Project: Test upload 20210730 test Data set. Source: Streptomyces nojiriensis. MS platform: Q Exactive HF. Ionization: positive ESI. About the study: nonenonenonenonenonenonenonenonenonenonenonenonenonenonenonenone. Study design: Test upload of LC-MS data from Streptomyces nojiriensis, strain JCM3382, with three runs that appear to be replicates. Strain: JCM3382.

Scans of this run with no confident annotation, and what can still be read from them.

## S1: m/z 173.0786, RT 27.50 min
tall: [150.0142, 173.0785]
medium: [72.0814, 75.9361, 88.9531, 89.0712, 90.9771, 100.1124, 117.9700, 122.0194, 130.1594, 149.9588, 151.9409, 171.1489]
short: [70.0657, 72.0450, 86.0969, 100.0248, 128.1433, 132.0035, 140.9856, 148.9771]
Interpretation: Low-mass fragments fit 70.0657 C4H8N+.

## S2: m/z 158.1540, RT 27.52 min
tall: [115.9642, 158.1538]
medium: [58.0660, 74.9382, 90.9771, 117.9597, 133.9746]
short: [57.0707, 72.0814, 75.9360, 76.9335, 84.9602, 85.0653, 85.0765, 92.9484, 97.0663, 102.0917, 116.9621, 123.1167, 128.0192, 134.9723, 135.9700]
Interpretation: Tentative composition C9H20NO+.

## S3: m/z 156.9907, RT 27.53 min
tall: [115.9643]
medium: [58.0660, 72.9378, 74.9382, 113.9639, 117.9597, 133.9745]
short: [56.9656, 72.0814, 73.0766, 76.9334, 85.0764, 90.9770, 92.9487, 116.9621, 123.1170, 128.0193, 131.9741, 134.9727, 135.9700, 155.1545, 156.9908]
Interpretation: Likely inorganic or metal-containing ion.

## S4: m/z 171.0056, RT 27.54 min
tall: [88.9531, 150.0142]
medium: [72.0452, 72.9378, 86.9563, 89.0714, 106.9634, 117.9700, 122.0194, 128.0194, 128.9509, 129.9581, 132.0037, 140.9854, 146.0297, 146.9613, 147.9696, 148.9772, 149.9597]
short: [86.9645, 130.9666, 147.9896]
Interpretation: Unknown.

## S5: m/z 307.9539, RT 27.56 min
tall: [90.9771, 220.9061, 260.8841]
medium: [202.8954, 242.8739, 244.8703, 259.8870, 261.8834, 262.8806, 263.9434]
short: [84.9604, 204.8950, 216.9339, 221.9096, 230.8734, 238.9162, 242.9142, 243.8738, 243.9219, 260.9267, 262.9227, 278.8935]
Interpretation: Likely inorganic or metal-containing ion.

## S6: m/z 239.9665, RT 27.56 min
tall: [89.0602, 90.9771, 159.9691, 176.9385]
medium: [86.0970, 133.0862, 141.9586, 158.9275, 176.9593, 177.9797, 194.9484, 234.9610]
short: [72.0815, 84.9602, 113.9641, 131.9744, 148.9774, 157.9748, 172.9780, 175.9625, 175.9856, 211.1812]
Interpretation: Likely inorganic or metal-containing ion.

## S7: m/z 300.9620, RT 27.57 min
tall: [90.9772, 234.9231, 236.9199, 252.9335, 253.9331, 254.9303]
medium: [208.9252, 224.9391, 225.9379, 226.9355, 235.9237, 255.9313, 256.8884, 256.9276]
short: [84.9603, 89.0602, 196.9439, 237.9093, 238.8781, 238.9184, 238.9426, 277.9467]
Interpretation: Likely inorganic or metal-containing ion.

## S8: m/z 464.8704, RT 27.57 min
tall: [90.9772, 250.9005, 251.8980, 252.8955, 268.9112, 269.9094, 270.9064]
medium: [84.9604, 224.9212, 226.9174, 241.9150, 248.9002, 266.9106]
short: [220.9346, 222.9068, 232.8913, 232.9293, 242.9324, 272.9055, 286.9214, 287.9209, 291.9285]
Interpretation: Likely inorganic or metal-containing ion.

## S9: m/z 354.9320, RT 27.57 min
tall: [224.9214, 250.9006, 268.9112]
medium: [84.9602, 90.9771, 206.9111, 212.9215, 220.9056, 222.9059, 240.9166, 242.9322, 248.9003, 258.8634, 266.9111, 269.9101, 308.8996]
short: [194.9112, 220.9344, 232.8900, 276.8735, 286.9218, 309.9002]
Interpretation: Likely inorganic or metal-containing ion.

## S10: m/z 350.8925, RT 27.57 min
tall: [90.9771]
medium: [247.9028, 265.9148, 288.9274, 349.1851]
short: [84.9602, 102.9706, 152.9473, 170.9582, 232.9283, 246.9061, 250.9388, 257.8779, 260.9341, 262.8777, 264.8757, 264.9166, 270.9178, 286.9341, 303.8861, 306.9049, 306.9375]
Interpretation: Likely inorganic or metal-containing ion.

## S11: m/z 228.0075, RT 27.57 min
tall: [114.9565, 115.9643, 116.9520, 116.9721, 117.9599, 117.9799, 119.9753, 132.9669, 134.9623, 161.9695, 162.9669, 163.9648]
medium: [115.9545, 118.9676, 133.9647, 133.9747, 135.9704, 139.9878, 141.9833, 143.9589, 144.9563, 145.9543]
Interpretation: Likely inorganic or metal-containing ion.

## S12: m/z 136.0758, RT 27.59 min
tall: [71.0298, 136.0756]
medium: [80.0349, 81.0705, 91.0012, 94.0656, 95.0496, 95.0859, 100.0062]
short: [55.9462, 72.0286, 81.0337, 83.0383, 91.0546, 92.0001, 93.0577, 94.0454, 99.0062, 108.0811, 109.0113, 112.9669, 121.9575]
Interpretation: Tentative composition C8H10NO+. The call may need more than this one scan.

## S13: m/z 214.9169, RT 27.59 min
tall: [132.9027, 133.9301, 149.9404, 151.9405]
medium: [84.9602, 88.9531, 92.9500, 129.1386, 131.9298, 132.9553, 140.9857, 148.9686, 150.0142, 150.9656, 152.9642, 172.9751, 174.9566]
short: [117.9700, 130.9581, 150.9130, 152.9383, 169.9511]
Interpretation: Likely inorganic or metal-containing ion.

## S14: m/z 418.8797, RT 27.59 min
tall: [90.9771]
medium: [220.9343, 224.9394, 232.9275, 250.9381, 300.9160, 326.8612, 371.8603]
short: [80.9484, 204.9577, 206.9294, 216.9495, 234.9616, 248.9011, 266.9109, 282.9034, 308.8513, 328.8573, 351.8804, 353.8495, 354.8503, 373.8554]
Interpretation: Likely inorganic or metal-containing ion.

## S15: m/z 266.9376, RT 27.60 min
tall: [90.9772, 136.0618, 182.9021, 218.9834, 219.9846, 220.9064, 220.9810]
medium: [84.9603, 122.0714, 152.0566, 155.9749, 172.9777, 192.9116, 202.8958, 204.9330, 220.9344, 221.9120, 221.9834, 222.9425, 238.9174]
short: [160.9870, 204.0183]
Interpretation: Likely inorganic or metal-containing ion.
